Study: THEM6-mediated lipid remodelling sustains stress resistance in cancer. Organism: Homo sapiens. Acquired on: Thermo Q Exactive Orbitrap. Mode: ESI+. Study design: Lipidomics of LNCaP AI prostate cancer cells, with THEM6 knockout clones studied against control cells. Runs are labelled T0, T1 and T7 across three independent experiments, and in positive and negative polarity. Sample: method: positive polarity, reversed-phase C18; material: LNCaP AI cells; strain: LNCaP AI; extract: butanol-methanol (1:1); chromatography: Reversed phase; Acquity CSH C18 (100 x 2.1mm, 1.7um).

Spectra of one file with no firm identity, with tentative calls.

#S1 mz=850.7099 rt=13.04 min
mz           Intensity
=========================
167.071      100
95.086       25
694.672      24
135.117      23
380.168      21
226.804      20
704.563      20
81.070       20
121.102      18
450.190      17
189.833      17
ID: Small ions: 167.071 C9H11O3+, 135.117 C10H15+, 121.102 C9H13+, 95.086 C7H11+, 81.070 C6H9+.

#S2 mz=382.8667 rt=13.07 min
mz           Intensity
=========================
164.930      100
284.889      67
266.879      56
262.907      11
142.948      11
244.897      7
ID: Likely inorganic or metal-containing ion. (p = 0.80)

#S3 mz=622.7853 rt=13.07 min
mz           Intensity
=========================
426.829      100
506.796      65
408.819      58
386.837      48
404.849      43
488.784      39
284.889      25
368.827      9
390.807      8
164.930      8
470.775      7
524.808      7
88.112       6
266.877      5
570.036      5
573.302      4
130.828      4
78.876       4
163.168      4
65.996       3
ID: Likely inorganic or metal-containing ion. (p = 0.80)

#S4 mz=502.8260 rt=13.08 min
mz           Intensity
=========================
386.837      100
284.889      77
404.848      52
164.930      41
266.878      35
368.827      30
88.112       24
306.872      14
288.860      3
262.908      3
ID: Likely inorganic or metal-containing ion. (p = 0.80)

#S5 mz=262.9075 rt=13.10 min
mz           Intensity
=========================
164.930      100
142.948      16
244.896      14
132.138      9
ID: Likely inorganic or metal-containing ion. (p = 0.80)

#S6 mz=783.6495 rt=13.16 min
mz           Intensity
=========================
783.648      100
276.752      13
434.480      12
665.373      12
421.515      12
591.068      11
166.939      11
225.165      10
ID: Composition C48H88NaO6+; not identified further. This ion alone may not settle the call.

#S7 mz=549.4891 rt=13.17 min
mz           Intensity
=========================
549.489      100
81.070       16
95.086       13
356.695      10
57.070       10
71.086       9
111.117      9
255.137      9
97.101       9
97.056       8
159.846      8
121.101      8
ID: Ion formula probably C35H65O4+. (p = 0.72).
Fragment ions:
  m/z 57.070 C4H9+
  m/z 71.086 C5H11+
  m/z 81.070 C6H9+
  m/z 95.086 C7H11+
  m/z 97.101 C7H13+
  m/z 111.117 C8H15+
  m/z 121.101 C9H13+
  m/z 549.489 precursor

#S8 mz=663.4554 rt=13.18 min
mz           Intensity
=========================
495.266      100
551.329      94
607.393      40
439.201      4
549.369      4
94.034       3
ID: [M+H]+ of C42H63O4P, probably Tris(2,4-di-tert-butylphenyl)phosphate, CC(C)(C)c1ccc(OP(=O)(Oc2ccc(C(C)(C)C)cc2C(C)(C)C)Oc2ccc(C(C)(C)C)cc2C(C)(C)C)c(C(C)(C)C)c1. Likely class: Organic phosphoric acids and derivatives. (p = 0.80).
Possible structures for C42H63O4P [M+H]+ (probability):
  Tris(2,4-di-tert-butylphenyl)phosphate, CC(C)(C)c1ccc(OP(=O)(Oc2ccc(C(C)(C)C)cc2C(C)(C)C)Oc2ccc(C(C)(C)C)cc2C(C)(C)C)c(C(C)(C)C)c1 80%
  tris(3,5-ditert-butylphenyl) phosphate, CC(C)(C)c1cc(OP(=O)(Oc2cc(C(C)(C)C)cc(C(C)(C)C)c2)Oc2cc(C(C)(C)C)cc(C(C)(C)C)c2)cc(C(C)(C)C)c1 4%
  other 16%
Fragment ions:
  m/z 495.266 C30H40O4P+ (C12H24 lost)
  m/z 551.329 C34H48O4P+ (C8H16 lost)
  m/z 607.393 C38H56O4P+ (C4H8 lost)

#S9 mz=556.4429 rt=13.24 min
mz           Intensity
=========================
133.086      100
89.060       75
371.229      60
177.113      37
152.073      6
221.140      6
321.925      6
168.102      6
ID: Likely Octaethylene glycol monododecyl ether, CCCCCCCCCCCCOCCOCCOCCOCCOCCOCCOCCOCCO or a close isomer (C28H58O9, [M+NH4]+). (p = 0.75).
Possible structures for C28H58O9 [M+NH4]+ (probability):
  Octaethylene glycol monododecyl ether, CCCCCCCCCCCCOCCOCCOCCOCCOCCOCCOCCOCCO 75%
  other 25%
Fragment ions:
  m/z 89.060 C4H9O2+
  m/z 133.086 C6H13O3+
  m/z 168.102 C9H14NO2+
  m/z 177.113 C8H17O4+
  m/z 221.140 C10H21O5+
  m/z 371.229 C16H35O9+ (C12H27N lost)

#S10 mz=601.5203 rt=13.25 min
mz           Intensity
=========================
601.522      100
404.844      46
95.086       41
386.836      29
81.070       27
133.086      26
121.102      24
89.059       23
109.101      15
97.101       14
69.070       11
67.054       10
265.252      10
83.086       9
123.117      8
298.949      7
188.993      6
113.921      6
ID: Ion formula probably C39H69O4+. (p = 0.89).
Fragment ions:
  m/z 67.054 C5H7+
  m/z 69.070 C5H9+
  m/z 81.070 C6H9+
  m/z 83.086 C6H11+
  m/z 95.086 C7H11+
  m/z 97.101 C7H13+
  m/z 109.101 C8H13+
  m/z 121.102 C9H13+
  m/z 123.117 C9H15+
  m/z 265.252 C18H33O+
  m/z 601.522 precursor

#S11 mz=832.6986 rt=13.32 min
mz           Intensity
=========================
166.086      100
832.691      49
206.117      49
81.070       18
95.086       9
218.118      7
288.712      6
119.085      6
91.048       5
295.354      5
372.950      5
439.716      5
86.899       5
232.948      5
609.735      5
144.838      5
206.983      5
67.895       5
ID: Small ions: 119.085 C9H11+, 95.086 C7H11+, 81.070 C6H9+.

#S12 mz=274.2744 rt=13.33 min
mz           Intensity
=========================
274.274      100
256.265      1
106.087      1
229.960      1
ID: Composition C16H36NO2+; not identified further.

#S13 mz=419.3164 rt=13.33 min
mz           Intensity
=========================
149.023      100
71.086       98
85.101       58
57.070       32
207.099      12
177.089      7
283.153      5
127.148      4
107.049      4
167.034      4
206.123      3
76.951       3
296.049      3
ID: Ranked ion formulas (unconfirmed): C26H43O4+ 0.87. If C26H43O4+: fragments: 149.023 C8H5O3+, 85.101 C6H13+, 71.086 C5H11+, 57.070 C4H9+. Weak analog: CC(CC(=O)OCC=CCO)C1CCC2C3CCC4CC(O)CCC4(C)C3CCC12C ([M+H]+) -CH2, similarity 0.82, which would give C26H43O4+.

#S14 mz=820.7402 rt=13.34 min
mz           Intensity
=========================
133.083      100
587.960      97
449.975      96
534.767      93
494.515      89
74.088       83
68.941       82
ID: Ion formula probably C51H98NO6+. Much of the strong signal is not assigned to this ion.

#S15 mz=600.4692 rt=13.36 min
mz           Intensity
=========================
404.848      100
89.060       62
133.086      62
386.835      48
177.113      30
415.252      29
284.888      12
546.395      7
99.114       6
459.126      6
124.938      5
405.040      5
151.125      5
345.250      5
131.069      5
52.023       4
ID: Ion formula probably C30H66NO10+. This spectrum alone may not be enough to confirm it.

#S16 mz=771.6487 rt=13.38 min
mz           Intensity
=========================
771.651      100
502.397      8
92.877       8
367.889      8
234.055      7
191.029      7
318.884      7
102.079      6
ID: Composition C47H88NaO6+; not identified further. This ion alone may not settle the call.

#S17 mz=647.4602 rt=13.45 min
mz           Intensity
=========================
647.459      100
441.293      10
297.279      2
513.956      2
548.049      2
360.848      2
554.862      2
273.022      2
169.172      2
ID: Tentatively Irgafos 168, CC(C)(C)c1ccc(OP(Oc2ccc(C(C)(C)C)cc2C(C)(C)C)Oc2ccc(C(C)(C)C)cc2C(C)(C)C)c(C(C)(C)C)c1 (C42H63O3P, [M+H]+).

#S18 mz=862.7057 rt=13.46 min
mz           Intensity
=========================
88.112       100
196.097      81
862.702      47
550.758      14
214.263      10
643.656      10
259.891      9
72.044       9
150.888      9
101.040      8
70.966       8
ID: Small ions: 88.112 C5H14N+, 72.044 C3H6NO+.

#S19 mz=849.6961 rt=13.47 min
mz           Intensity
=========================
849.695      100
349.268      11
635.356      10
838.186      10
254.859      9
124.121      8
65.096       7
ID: Composition C53H94NaO6+; not identified further. This ion alone may not settle the call.

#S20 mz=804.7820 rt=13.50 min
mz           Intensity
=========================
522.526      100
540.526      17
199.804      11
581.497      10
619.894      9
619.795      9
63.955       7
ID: Ion formula probably C52H102NO4+. (p = 0.65).
Possible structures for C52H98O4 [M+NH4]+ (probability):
  CCCCCC=CCC=CCCCCCCCC(=O)OC(CCCCCC)CCCCCCCCCCC(=O)OCCCCCCCCCCCCCC(C)C 11%
  2-[(Z)-octadec-9-enoyl]oxyhexadecyl (Z)-octadec-9-enoate, CCCCCCCCC=CCCCCCCCC(=O)OCC(CCCCCCCCCCCCCC)OC(=O)CCCCCCCC=CCCCCCCCC 3%
  other 86%
Fragment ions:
  m/z 522.526 C34H68NO2+

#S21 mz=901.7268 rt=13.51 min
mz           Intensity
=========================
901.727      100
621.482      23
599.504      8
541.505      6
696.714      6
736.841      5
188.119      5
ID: Ion formula probably C57H98NaO6+.

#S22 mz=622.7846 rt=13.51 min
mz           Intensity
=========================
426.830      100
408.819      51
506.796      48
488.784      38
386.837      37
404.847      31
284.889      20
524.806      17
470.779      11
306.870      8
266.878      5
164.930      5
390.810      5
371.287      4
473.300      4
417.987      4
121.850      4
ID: Likely inorganic or metal-containing ion. (p = 0.80)
